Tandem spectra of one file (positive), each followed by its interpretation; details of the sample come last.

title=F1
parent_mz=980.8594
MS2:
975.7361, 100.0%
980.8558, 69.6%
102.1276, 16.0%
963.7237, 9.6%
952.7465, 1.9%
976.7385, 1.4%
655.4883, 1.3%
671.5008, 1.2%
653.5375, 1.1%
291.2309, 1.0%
Tentative composition C63H114NO6+. Retention 609 s.

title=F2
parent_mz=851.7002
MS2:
851.7053, 100.0% C53H96NaO6+ precursor
573.4835, 98.7%
549.4847, 90.2%
575.4998, 88.6%
846.7498, 58.0%
547.4684, 45.4%
601.5134, 33.7%
551.4987, 12.1%
829.7231, 10.2%
577.5132, 7.6% C35H70NaO4+
313.2725, 2.9%
603.5361, 2.8%
263.2353, 2.5%
811.7198, 1.9%
Ion C53H96NaO6+, likely [M+Na]+ of C53H96O6; structure open. Class: Glycerolipids. (p = 0.70). Retention 615 s.

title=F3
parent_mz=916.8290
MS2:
601.5134, 100.0% C39H69O4+
599.4980, 62.4%
916.8300, 14.1% C58H110NO6+ precursor
881.7516, 12.9%
263.2346, 4.0% C18H31O+
603.5261, 3.2%
863.7460, 3.2%
337.2715, 2.6%
339.2874, 2.3%
265.2516, 2.3%
898.7759, 1.7%
602.5316, 1.7%
88.1125, 1.4%
603.1147, 1.4%
Ion C58H110NO6+, likely [M+NH4]+ of C58H106O6; structure open. A better scan would help confirm this. (p = 0.74). Retention 615 s.

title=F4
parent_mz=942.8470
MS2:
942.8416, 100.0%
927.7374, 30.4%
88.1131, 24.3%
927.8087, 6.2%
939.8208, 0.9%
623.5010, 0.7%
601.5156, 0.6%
Tentative composition C60H112NO6+. A better scan would help confirm this. Retention 616 s.

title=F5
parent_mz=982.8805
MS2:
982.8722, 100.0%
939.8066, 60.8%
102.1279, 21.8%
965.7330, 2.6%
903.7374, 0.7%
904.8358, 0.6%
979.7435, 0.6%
Tentative composition C63H116NO6+. Retention 622 s.

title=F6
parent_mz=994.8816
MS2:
950.8130, 100.0% C61H108NO6+
603.5303, 63.2% C39H71O4+
629.5449, 57.6% C41H73O4+
994.8730, 52.3% C64H116NO6+ precursor
651.5284, 45.6%
933.7837, 31.2%
575.5000, 29.6% C37H67O4+
653.5472, 27.9% C43H73O4+
677.5468, 20.1%
88.1123, 12.6%
623.4998, 10.2% C41H67O4+
625.5164, 8.4% C41H69O4+
627.5332, 8.4% C41H71O4+
601.5157, 6.7% C39H69O4+
Tentative composition C64H116NO6+. (p = 0.74). Retention 629 s.

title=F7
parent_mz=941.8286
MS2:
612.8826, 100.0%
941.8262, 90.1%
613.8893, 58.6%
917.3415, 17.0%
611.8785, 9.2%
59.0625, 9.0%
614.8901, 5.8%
Tentative composition C59H109N2O6+. Another ion of the same compound would help confirm this. Some main peaks are unassigned, so the spectrum may be mixed. Retention 631 s.

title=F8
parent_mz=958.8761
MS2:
958.8716, 100.0% C61H116NO6+ precursor
945.3740, 77.2%
944.8586, 59.3% C60H114NO6+
945.8654, 43.8% C60H115NO6+•
102.1279, 32.2%
941.8209, 14.8%
945.7230, 13.4%
88.1133, 4.2%
612.8775, 2.6%
944.7494, 2.4%
59.0614, 1.6%
945.7831, 1.6%
613.8887, 1.6%
663.4323, 1.6%
Ion formula C61H116NO6+; adduct and structure open. A better scan would help confirm this. (p = 0.96). Retention 631 s.

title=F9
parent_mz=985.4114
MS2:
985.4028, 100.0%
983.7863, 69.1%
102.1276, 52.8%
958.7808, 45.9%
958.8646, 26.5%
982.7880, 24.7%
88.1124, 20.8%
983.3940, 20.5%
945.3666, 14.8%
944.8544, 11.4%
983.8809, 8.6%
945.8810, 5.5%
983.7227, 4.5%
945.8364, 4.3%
Small ions: 102.1276 C6H16N+, 88.1124 C5H14N+. Retention 631 s.

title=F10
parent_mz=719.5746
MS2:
719.5698, 100.0% C49H76NaO2+ precursor
381.3490, 95.2%
369.3491, 73.7%
702.6136, 22.8%
297.2553, 6.7%
351.2265, 6.2% C22H32NaO2+
215.1775, 5.4%
383.3692, 4.2%
311.2714, 3.7%
201.1603, 3.7%
243.2093, 3.3%
257.2249, 3.2%
287.2739, 2.9%
259.2437, 2.8%
A weak lead: CE 22:6, C49H76O2, [M+Na]+. (p = 0.63). Retention 635 s.

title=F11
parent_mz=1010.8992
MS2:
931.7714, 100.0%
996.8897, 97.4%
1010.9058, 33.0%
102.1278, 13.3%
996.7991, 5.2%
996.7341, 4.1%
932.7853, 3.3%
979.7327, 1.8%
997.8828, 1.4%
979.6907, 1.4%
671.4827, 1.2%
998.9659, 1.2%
Tentative composition C65H118NO6+. What was isolated is the M+2 isotope of that ion. (p = 0.62). Retention 637 s.

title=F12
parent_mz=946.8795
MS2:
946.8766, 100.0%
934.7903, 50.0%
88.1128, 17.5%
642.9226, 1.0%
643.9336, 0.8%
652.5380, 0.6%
Tentative composition C60H116NO6+. Retention 642 s.

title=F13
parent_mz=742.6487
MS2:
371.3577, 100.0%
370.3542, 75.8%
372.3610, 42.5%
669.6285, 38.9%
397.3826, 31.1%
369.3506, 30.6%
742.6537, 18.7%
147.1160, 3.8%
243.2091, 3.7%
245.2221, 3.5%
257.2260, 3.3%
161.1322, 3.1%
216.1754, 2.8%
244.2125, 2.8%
Ion formula C51H84NO2+; adduct and structure open. A better scan would help confirm this. Retention 649 s.

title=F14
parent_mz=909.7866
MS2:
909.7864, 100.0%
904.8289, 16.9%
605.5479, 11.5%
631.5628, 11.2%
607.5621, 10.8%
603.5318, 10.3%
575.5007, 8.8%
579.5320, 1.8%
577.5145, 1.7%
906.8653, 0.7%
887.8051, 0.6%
Ion formula C57H106NaO6+; adduct and structure open. Class: Glycerolipids. Another ion of the same compound would help confirm this. (p = 0.98). Retention 657 s.

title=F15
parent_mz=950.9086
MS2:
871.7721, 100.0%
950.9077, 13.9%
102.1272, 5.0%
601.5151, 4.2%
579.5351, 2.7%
Tentative composition C60H120NO6+. A better scan would help confirm this. Some main peaks are unassigned, so the spectrum may be mixed. Retention 659 s.

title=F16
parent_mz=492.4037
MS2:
102.1281, 100.0%
149.0228, 49.0% C8H5O3+
492.4025, 14.2% C30H54NO4+ precursor
391.2828, 8.1% C24H39O4+
167.0325, 3.5%
60.0828, 2.2%
419.2372, 1.9%
363.1703, 1.8%
279.1602, 1.7%
475.2934, 1.3%
Tentative composition C30H54NO4+. This spectrum alone may not be enough to confirm it. (p = 0.76). Retention 668 s.

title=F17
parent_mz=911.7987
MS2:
911.8004, 100.0% C57H108NaO6+ precursor
906.8447, 40.9%
607.5641, 15.4%
577.5154, 14.9%
633.5784, 13.6%
605.5486, 6.9%
893.7896, 4.7% C57H106NaO5+
906.7596, 2.4%
629.5430, 0.8%
599.4940, 0.7%
889.8333, 0.7%
908.9158, 0.6%
810.5898, 0.6%
Ion formula C57H108NaO6+; adduct and structure open. Another ion of the same compound would help confirm this. (p = 0.98). Retention 669 s.

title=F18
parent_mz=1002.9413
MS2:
959.8787, 100.0% C61H117NO6+•
660.5997, 53.1% C43H80O4+•
662.6125, 50.0%
1002.9355, 43.5% C64H124NO6+ precursor
602.5207, 42.5%
601.5162, 25.8%
661.6092, 22.7% C43H81O4+
659.5945, 21.4% C43H79O4+
942.8552, 6.5%
88.1120, 6.5%
604.5377, 5.5%
632.5695, 5.5%
686.6141, 4.6%
630.5472, 4.6%
Tentative composition C64H124NO6+. Class: Glycerolipids. (p = 0.83). Retention 670 s.

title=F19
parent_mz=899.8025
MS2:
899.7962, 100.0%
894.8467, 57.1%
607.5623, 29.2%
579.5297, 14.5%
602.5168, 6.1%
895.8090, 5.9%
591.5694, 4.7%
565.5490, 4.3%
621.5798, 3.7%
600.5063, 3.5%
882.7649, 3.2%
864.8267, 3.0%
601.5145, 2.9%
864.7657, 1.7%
Tentative composition C56H108NaO6+. Retention 674 s.

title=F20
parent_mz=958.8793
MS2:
958.8762, 100.0% C61H116NO6+ precursor
920.8357, 25.3%
661.6089, 17.0% C43H81O4+
601.5165, 16.8% C39H69O4+
659.5931, 16.5% C43H79O4+
621.5789, 4.2% C40H77O4+
647.5957, 3.5% C42H79O4+
577.5151, 3.4% C37H69O4+
941.8453, 3.2% C61H113O6+
573.4856, 2.9% C37H65O4+
685.6076, 2.2% C45H81O4+
663.6262, 1.6% C43H83O4+
687.6238, 1.5% C45H83O4+
629.5478, 1.4% C41H73O4+
Ion formula C61H116NO6+; adduct and structure open. Class: Glycerolipids. (p = 1.00). Retention 675 s.

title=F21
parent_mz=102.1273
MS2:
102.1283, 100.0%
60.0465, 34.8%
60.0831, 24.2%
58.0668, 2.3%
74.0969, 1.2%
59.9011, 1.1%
Tentative composition C6H16N+. Retention 675 s.

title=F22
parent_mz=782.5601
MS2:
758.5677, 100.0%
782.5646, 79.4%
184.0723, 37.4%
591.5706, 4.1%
A weak lead: PC 34:1, C42H82NO8P, [M+Na]+. Another ion of the same compound would help confirm this. (p = 0.54). Retention 676 s.

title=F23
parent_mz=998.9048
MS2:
998.9091, 100.0% C64H120NO6+ precursor
934.8772, 46.2% C59H116NO6+
701.6404, 28.1% C46H85O4+
635.5946, 16.5% C41H79O4+
661.6111, 15.3% C43H81O4+
599.5018, 14.3% C39H67O4+
577.5167, 13.4% C37H69O4+
981.8783, 7.3% C64H117O6+
633.5780, 4.5% C41H77O4+
605.5466, 4.5% C39H73O4+
921.8259, 1.5%
699.6252, 1.3%
703.6619, 1.0%
607.5620, 0.7%
Tentative composition C64H120NO6+. Class: Glycerolipids. (p = 0.76). Retention 682 s.

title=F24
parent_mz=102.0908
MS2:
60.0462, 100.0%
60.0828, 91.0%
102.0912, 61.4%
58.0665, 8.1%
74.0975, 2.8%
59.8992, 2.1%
Tentative composition C5H12NO+. Retention 686 s.

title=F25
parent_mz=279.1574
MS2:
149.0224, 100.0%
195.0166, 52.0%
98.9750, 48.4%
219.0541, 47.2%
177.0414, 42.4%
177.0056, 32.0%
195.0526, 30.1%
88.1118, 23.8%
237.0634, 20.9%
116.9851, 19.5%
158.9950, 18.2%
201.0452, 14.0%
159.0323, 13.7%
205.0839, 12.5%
Ion formula C16H23O4+; adduct and structure open. Possibly formed in the source. Some main peaks are unassigned, so the spectrum may be mixed. Retention 686 s.

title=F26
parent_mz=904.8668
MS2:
904.8629, 100.0% C58H114NO5+ precursor
607.5999, 67.6% C40H79O3+
631.5986, 23.9% C42H79O3+
617.5837, 16.7% C41H77O3+
605.5859, 10.4% C40H77O3+
589.5496, 9.1%
575.5005, 8.5%
645.6218, 8.4%
887.8411, 7.8% C58H111O5+
279.0938, 6.5%
605.5516, 6.0% C39H73O4+
589.5139, 5.2%
603.5621, 4.6%
219.0550, 4.6%
Ion C58H114NO5+, likely [M+NH4]+ of C58H110O5; structure open. (p = 0.71). Retention 687 s.

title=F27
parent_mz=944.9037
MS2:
944.8975, 100.0% C61H118NO5+ precursor
647.6314, 94.2% C43H83O3+
645.6135, 44.7% C43H81O3+
927.8690, 21.7% C61H115O5+
671.6313, 18.1% C45H83O3+
601.5162, 11.4%
617.5835, 6.3% C41H77O3+
643.5997, 5.7% C43H79O3+
575.5000, 4.0% C37H67O4+
629.5487, 3.0%
603.5336, 2.7%
673.6488, 1.6%
621.6133, 1.5%
619.5992, 1.5%
Tentative composition C61H118NO5+. Retention 697 s.

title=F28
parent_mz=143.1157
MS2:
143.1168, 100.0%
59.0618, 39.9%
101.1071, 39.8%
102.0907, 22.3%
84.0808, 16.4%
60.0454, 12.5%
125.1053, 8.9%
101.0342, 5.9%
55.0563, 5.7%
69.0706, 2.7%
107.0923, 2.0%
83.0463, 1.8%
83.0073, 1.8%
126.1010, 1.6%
Neutral losses: H2O to 125.1053. Small ions: 101.1071 C5H13N2+. Retention 702 s.

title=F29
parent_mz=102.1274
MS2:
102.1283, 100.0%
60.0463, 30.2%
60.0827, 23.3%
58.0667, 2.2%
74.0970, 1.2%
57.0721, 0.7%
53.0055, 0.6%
Tentative composition C6H16N+. Retention 704 s.

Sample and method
Source: Mus musculus
Sample metadata: treatment: maternal control diet plus BPA; material: plasma; time: 10 months
Project: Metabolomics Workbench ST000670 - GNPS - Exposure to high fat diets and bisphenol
